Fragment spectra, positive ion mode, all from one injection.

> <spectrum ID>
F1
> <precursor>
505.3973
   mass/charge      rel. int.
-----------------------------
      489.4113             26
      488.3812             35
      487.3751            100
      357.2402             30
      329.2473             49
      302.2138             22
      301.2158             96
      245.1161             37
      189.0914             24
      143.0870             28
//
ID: Tentative composition C30H53N2O4+. Another ion of the same compound would help confirm this. (p = 0.55). tR 917 s.
Fragment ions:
143.0870 C11H11+
189.0914 C12H13O2+
245.1161 C15H17O3+
301.2158 C20H29O2+
302.2138 C19H28NO2+
329.2473 C22H33O2+

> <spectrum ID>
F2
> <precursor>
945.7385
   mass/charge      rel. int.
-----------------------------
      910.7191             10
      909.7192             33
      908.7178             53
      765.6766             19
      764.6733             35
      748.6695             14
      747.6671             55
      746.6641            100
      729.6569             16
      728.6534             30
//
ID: Precursor loses 2 H2O to 909.7192, C6H12O6 to 765.6766. tR 927 s.

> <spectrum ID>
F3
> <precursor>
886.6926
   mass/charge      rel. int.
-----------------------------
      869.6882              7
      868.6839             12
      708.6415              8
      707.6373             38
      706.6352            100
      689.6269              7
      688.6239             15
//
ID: Probably HexCer 44:2;O5, C50H95NO11, as [M+H]+. (p = 0.80). tR 939 s.
Fragment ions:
688.6239 C44H82NO4+
706.6352 C44H84NO5+
868.6839 C50H94NO10+

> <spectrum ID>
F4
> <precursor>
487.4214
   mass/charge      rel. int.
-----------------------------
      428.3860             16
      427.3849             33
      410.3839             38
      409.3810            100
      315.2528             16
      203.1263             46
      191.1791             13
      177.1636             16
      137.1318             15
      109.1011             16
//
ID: Not annotated. tR 927 s.

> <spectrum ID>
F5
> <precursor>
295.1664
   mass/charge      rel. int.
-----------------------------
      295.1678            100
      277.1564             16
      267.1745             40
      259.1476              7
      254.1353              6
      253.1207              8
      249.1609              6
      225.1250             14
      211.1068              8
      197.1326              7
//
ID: Formula candidates: C20H23O2+ (score 0.68, explains 66%). If C20H23O2+: fragments: 277.1564 C20H21O+, 267.1745 C19H23O+, 259.1476 C20H19+, 253.1207 C17H17O2+, 249.1609 C19H21+, 225.1250 C16H17O+, 197.1326 C15H17+. Precursor loses H2O to 277.1564, C3H6 to 253.1207, CH2O2 to 249.1609. tR 933 s.

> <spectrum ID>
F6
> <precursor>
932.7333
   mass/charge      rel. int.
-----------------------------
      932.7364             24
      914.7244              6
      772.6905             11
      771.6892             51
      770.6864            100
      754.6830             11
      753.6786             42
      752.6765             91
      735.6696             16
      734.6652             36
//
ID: Precursor loses C6H10O5 to 770.6864, C6H12O6 to 752.6765. tR 907 s.

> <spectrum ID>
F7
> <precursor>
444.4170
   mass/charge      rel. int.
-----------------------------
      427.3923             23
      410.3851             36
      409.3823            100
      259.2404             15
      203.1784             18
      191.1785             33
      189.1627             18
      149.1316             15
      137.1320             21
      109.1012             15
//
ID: Ion C30H54NO+, likely [M+NH4]+ of C30H50O; structure open. Class: Prenol lipids. (p = 0.88). tR 939 s.
Fragment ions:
109.1012 C8H13+
137.1320 C10H17+
149.1316 C11H17+
189.1627 C14H21+
191.1785 C14H23+
203.1784 C15H23+
259.2404 C19H31+
409.3823 C30H49+
427.3923 C30H51O+

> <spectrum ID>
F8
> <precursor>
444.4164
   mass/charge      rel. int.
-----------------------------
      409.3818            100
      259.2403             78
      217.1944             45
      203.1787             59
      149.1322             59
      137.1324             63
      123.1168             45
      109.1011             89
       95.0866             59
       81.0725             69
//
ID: Ion C30H54NO+, likely [M+NH4]+ of C30H50O; structure open. A better scan would help confirm this. (p = 0.89). tR 903 s.
Fragment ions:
95.0866 C7H11+
109.1011 C8H13+
123.1168 C9H15+
137.1324 C10H17+
149.1322 C11H17+
203.1787 C15H23+
217.1944 C16H25+
259.2403 C19H31+
409.3818 C30H49+
Chance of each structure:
2,3-Oxidosqualene, CC(C)=CCCC(C)=CCCC(C)=CCCC=C(C)CCC=C(C)CCC1OC1(C)C as [M+NH4]+ (16%)
C=CC(C)(O)CCC=C(C)CCC=C(C)CCC=C(C)CCC=C(C)CCC=C(C)C as [M+NH4]+ (3%)
12-hydroxysqualene, CC(C)=CCCC(C)=CCCC(C)=CCC(O)C=C(C)CCC=C(C)CCC=C(C)C as [M+NH4]+ (3%)
CC(C)=CCCC(C)(O)C1CCC2(C)C1CCC1C3(C)CCC(N)C(C)(C)C3CCC12C as [M+H]+ (3%)
not listed (75%)

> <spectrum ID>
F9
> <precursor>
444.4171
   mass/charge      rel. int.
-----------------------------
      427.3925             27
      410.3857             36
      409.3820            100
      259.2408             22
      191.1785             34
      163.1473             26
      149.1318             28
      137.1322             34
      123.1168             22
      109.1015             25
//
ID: Ion C30H54NO+, likely [M+NH4]+ of C30H50O; structure open. Class: Prenol lipids. (p = 0.88). tR 936 s.
Fragment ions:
109.1015 C8H13+
123.1168 C9H15+
137.1322 C10H17+
149.1318 C11H17+
163.1473 C12H19+
191.1785 C14H23+
259.2408 C19H31+
409.3820 C30H49+
427.3925 C30H51O+

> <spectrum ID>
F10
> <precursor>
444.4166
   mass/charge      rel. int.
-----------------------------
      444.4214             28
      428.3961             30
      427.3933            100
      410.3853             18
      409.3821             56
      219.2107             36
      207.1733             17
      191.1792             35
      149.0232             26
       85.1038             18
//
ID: Ion C30H54NO+, likely [M+NH4]+ of C30H50O; structure open. A better scan would help confirm this. (p = 0.81). tR 922 s.
Fragment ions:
191.1792 C14H23+
207.1733 C14H23O+
219.2107 C16H27+
409.3821 C30H49+
427.3933 C30H51O+
444.4214 C30H54NO+ precursor

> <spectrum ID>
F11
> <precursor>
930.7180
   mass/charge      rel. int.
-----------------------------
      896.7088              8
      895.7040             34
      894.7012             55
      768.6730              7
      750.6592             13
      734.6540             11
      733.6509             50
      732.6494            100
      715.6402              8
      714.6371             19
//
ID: Precursor loses 2 H2O to 894.7012, C6H12O6 to 750.6592. tR 927 s.

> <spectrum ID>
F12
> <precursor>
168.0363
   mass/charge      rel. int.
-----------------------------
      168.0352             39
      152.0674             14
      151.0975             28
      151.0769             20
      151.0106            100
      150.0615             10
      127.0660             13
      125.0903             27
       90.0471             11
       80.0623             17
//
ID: Precursor loses NH3 to 151.0106. tR 910 s.

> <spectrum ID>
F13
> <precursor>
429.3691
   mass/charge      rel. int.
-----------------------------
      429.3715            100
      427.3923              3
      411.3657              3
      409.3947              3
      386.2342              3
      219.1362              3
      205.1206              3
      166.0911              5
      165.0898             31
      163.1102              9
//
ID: Tentative composition C29H49O2+. A better scan would help confirm this. (p = 0.70). tR 909 s.
Fragment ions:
163.1102 C11H15O+
165.0898 C10H13O2+
205.1206 C13H17O2+
219.1362 C14H19O2+
411.3657 C29H47O+
429.3715 C29H49O2+ precursor

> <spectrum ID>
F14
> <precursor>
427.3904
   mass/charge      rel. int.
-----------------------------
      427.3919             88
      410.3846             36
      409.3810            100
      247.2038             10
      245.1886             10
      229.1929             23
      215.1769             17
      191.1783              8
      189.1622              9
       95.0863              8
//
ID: Ion C30H51O+, likely [M+H]+ of C30H50O; structure open. (p = 0.77). tR 927 s.
Fragment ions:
95.0863 C7H11+
189.1622 C14H21+
191.1783 C14H23+
215.1769 C16H23+
229.1929 C17H25+
245.1886 C17H25O+
247.2038 C17H27O+
409.3810 C30H49+
427.3919 C30H51O+ precursor

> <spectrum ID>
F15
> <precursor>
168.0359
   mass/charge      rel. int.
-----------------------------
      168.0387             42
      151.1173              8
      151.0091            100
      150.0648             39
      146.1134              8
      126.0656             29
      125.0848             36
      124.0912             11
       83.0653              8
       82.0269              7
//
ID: Precursor loses NH3 to 151.0091. tR 913 s.

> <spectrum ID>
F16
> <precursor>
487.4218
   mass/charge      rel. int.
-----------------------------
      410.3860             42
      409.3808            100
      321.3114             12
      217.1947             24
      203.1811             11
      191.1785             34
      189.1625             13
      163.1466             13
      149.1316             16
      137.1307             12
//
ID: Formula candidates: C31H55N2O2+ (score 0.19, explains 100%). tR 937 s.

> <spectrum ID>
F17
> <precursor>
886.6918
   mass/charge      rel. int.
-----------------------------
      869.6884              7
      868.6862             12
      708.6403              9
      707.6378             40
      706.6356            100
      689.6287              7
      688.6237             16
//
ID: Probably HexCer 44:2;O5, C50H95NO11, as [M+H]+. A better scan would help confirm this. (p = 0.74). tR 938 s.
Fragment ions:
688.6237 C44H82NO4+
706.6356 C44H84NO5+
868.6862 C50H94NO10+

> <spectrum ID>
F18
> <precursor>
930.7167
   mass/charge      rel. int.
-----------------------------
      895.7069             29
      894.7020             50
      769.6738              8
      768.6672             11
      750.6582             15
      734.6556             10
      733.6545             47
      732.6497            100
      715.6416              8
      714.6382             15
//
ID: Precursor loses 2 H2O to 894.7020, C6H10O5 to 768.6672, C6H12O6 to 750.6582. tR 926 s.

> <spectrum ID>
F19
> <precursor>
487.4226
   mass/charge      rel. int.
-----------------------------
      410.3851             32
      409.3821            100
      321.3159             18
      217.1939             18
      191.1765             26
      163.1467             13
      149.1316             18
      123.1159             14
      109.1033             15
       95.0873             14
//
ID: Formula candidates: C31H55N2O2+ (score 0.21, explains 78%). tR 935 s.

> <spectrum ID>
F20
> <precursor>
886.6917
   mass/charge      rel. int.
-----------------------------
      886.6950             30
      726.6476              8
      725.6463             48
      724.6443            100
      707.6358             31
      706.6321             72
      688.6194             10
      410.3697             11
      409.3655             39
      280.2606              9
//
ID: Precursor loses C6H10O5 to 724.6443, C6H12O6 to 706.6321. tR 928 s.

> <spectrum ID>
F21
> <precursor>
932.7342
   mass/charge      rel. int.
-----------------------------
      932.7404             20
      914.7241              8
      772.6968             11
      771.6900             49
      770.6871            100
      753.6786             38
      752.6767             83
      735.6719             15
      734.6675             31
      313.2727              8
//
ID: Precursor loses C6H10O5 to 770.6871, C6H12O6 to 752.6767. tR 911 s.

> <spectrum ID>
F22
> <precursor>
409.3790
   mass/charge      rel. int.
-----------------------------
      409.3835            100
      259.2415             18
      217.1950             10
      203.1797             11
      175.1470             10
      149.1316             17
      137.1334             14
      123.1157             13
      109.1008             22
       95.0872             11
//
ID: Tentative composition C30H49+. (p = 0.87). tR 904 s.
Fragment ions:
95.0872 C7H11+
109.1008 C8H13+
123.1157 C9H15+
137.1334 C10H17+
149.1316 C11H17+
175.1470 C13H19+
203.1797 C15H23+
217.1950 C16H25+
259.2415 C19H31+
409.3835 C30H49+ precursor

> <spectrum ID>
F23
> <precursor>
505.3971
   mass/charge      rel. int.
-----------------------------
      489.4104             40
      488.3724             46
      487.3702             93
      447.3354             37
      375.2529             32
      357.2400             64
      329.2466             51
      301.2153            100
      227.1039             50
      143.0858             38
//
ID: Formula candidates: C30H53N2O4+ (score 0.51, explains 75%). If C30H53N2O4+: peaks explained: 375.2529 C23H35O4+, 301.2153 C20H29O2+, 143.0858 C11H11+. tR 914 s.

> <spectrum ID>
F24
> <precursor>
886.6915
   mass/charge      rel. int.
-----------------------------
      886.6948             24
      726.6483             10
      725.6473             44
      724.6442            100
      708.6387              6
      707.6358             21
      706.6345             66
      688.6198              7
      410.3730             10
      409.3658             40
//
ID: Tentatively the lipid HexCer 44:2;O5 (C50H95NO11, [M+H]+). A better scan would help confirm this. (p = 0.53). tR 930 s.
Fragment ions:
409.3658 C26H49O3+
688.6198 C44H82NO4+
706.6345 C44H84NO5+
724.6442 C44H86NO6+
886.6948 C50H96NO11+ precursor

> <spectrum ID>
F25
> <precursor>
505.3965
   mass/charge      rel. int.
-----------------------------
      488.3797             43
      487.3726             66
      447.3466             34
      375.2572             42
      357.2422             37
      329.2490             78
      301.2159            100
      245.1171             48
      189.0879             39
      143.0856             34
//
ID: Tentative composition C30H53N2O4+. Another ion of the same compound would help confirm this. (p = 0.51). tR 919 s.
Fragment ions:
143.0856 C11H11+
189.0879 C7H13N2O4+
245.1171 C15H17O3+
301.2159 C20H29O2+
329.2490 C22H33O2+
447.3466 C28H47O4+

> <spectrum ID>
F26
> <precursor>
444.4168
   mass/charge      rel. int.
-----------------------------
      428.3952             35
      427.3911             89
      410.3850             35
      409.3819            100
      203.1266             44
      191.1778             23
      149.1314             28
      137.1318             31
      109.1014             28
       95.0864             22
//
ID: Ion C30H54NO+, likely [M+NH4]+ of C30H50O; structure open. Class: Prenol lipids. (p = 0.87). tR 926 s.
Fragment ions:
95.0864 C7H11+
109.1014 C8H13+
137.1318 C10H17+
149.1314 C11H17+
191.1778 C14H23+
409.3819 C30H49+
427.3911 C30H51O+

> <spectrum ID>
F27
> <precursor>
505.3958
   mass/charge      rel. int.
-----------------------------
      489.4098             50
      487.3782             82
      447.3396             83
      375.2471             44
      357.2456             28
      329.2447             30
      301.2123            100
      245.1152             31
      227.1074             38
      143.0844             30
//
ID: Unassigned. tR 913 s.

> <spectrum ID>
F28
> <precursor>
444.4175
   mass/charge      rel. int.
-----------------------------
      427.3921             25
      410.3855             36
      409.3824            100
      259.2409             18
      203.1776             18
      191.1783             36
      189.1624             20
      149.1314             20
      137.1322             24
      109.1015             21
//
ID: Ion C30H54NO+, likely [M+NH4]+ of C30H50O; structure open. Class: Prenol lipids. (p = 0.88). tR 937 s.
Fragment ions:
109.1015 C8H13+
137.1322 C10H17+
149.1314 C11H17+
189.1624 C14H21+
191.1783 C14H23+
203.1776 C15H23+
259.2409 C19H31+
409.3824 C30H49+
427.3921 C30H51O+

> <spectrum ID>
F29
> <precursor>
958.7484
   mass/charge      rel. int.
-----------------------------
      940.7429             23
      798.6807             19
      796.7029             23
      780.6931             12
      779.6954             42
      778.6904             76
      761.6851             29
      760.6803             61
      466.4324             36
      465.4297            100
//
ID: Precursor loses H2O to 940.7429, C6H12O6 to 778.6904. tR 939 s.

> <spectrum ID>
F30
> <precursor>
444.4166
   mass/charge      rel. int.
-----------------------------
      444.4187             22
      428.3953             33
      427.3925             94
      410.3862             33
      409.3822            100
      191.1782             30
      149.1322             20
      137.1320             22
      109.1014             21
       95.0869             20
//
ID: Ion C30H54NO+, likely [M+NH4]+ of C30H50O; structure open. Class: Prenol lipids. (p = 0.87). tR 925 s.
Fragment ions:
95.0869 C7H11+
109.1014 C8H13+
137.1320 C10H17+
149.1322 C11H17+
191.1782 C14H23+
409.3822 C30H49+
427.3925 C30H51O+
444.4187 C30H54NO+ precursor

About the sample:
Source given for the study: eudicotyledons
Mass spectrometer: Maxis II q-TOF
Preparation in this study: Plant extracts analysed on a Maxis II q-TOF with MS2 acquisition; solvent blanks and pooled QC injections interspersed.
Data set: Various plant parts
